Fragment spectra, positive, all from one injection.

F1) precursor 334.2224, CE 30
97.065	886	C6H9O+
113.060	999	C6H9O2+
187.044	574
323.013	569
Assignment: Ion formula probably C16H32NO6+. The spectrum may be mixed. Elutes at 19.1 min.

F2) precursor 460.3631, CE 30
59.060	300
73.023	198
84.055	205
88.112	979
102.128	490
119.085	538	C9H11+
135.080	253	C9H11O+
159.066	999	C7H11O4+
241.233	214
376.129	243
383.316	380	C23H43O4+
Assignment: Ion formula probably C25H50NO6+. The spectrum may be mixed. Elutes at 19.0 min.

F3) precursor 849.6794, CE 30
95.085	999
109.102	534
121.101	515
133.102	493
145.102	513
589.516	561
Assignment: Ion formula probably C54H90NO6+. Elutes at 19.0 min.

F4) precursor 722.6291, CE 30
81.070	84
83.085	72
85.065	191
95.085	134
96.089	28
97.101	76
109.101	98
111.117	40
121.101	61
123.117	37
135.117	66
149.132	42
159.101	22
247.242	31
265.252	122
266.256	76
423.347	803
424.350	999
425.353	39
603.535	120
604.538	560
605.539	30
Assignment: The ion is C44H84NO6+. Elutes at 19.1 min.

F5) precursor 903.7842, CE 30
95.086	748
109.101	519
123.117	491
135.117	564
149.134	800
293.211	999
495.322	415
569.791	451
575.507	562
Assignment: Ion formula probably C56H104NO7+. Elutes at 19.0 min.

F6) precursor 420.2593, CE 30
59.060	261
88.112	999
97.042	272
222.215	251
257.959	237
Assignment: Ion formula probably C20H38NO8+. This scan alone may not settle the call. Some main peaks are unassigned, so the spectrum may be mixed. Elutes at 19.0 min.

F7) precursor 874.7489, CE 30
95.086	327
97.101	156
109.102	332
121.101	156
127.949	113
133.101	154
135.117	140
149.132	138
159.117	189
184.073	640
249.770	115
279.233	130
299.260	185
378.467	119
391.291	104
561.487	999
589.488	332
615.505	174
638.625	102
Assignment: Low-mass fragments fit 159.117 C12H15+, 135.117 C10H15+, 121.101 C9H13+, 97.101 C7H13+, 95.086 C7H11+. No formula scored well. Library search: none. Elutes at 19.0 min.

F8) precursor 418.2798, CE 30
59.060	251
88.112	999	C5H14N+
97.065	267	C6H9O+
102.128	360	C6H16N+
380.364	222
Assignment: Ion formula probably C21H40NO7+. This scan alone may not settle the call. Elutes at 19.0 min.

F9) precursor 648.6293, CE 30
83.086	472	C6H11+
88.112	880	C5H14N+
95.086	671	C7H11+
102.128	500	C6H16N+
238.253	509	C16H32N+
250.253	999	C17H32N+
304.163	454
451.450	449	C30H59O2+
578.992	413
641.994	437
Assignment: Ion formula probably C42H82NO3+. Elutes at 19.0 min.

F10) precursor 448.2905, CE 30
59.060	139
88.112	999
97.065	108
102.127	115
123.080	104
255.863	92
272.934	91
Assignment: Low-mass fragments fit 123.080 C8H11O+, 102.127 C6H16N+, 88.112 C5H14N+, 59.060 C2H7N2+. No formula scored well. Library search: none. Elutes at 19.1 min.

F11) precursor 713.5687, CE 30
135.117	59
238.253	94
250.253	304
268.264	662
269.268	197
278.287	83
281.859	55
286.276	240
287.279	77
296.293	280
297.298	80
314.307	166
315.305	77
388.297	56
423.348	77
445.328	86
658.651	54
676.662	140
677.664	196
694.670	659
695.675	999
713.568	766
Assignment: The ion is C43H78NaO6+. This scan alone may not settle the call. Some main peaks are unassigned, so the spectrum may be mixed. Elutes at 19.0 min.

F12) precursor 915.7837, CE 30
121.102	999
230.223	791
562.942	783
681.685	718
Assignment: Ion formula probably C57H104NO7+. What was isolated is the M+1 isotope of that ion. Elutes at 19.0 min.

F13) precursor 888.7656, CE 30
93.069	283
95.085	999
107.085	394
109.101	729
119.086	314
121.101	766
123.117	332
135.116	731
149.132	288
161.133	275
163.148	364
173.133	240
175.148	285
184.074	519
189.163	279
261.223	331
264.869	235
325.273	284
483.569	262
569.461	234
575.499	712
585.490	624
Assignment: Low-mass fragments fit 163.148 C12H19+, 161.133 C12H17+, 149.132 C11H17+, 135.116 C10H15+, 123.117 C9H15+, 121.101 C9H13+, 119.086 C9H11+, 109.101 C8H13+, 107.085 C8H11+, 95.085 C7H11+, 93.069 C7H9+. No formula scored well. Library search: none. Elutes at 19.1 min.

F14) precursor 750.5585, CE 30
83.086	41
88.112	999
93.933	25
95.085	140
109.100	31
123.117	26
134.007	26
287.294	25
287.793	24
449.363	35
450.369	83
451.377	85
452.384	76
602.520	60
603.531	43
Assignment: Low-mass fragments fit 95.085 C7H11+, 88.112 C5H14N+. No formula scored well. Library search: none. The spectrum may be mixed. Elutes at 19.1 min.

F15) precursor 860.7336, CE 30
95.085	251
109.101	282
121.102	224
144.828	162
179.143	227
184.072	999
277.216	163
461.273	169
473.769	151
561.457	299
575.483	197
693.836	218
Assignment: Low-mass fragments fit 109.101 C8H13+, 95.085 C7H11+. No formula scored well. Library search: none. Elutes at 19.1 min.

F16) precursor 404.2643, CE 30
88.112	999	C5H14N+
102.127	221	C6H16N+
116.880	142
164.900	144
Assignment: Ion formula probably C20H38NO7+. This scan alone may not settle the call. Elutes at 19.1 min.

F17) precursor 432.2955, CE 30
88.112	999	C5H14N+
102.128	159	C6H16N+
119.085	110	C9H11+
159.067	95
172.073	95
271.088	95
355.284	138	C21H39O4+
Assignment: Ion formula probably C22H42NO7+. The spectrum may be mixed. Elutes at 19.1 min.
Ranked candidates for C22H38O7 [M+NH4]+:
  Ascorbyl palmitate, CCCCCCCCCCCCCCCC(=O)OCC(O)C1OC(=O)C(O)=C1O (0.14)
  other (0.86)

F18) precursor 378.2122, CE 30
59.015	842
88.111	951
99.044	948	C5H7O2+
115.075	999	C6H11O2+
122.961	852
Assignment: The ion is C17H32NO8+. This scan alone may not settle the call. Elutes at 19.1 min.

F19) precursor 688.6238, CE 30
81.070	209	C6H9+
83.085	530	C6H11+
85.101	407	C6H13+
89.060	462
93.070	235	C7H9+
97.101	724	C7H13+
109.101	390	C8H13+
111.117	427	C8H15+
119.086	204	C9H11+
121.101	438	C9H13+
125.132	178	C9H17+
133.086	229
135.117	346	C10H15+
149.096	166	C10H13O+
149.132	225	C11H17+
161.133	347	C12H17+
163.149	210	C12H19+
175.148	286	C13H19+
177.112	166
241.195	280	C18H25+
259.205	390	C18H27O+
277.216	999	C18H29O2+
Assignment: Likely formula C44H78O4 ([M+NH4]+, ion C44H82NO4+). Elutes at 19.1 min.

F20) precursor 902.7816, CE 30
95.085	379	C7H11+
109.102	313	C8H13+
133.102	202	C10H13+
162.032	193	C9H6O3+•
314.177	251
316.733	215
585.483	215
587.504	999
589.518	383	C38H69O4+
599.510	356
601.525	211
867.747	201
Assignment: The ion is C56H104NO7+. Class: Glycerolipids. This scan alone may not settle the call. Elutes at 19.0 min.

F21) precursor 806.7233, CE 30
88.112	132
102.127	999
184.073	203	C9H12O4+•
245.267	51
Assignment: Ion formula probably C50H96NO6+. Elutes at 19.1 min.

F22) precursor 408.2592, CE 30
60.044	509	C2H6NO+
88.112	999	C5H14N+
89.060	702	C4H9O2+
90.001	515
133.086	773	C6H13O3+
144.030	535
195.125	848	C11H17NO2+•
351.820	525
Assignment: Ion formula probably C19H38NO8+. This scan alone may not settle the call. Elutes at 19.1 min.

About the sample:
Source: Caenorhabditis elegans
Mass spectrometer: Thermo Orbitrap ID-X Tribrid
Medium: NGM plates with OP50, 51 mM NaCl
Genotype: wild type
Material: whole worms (day 1 adults)
Method: positive mode lipidomics, C18
Time: day 1 adult
Sample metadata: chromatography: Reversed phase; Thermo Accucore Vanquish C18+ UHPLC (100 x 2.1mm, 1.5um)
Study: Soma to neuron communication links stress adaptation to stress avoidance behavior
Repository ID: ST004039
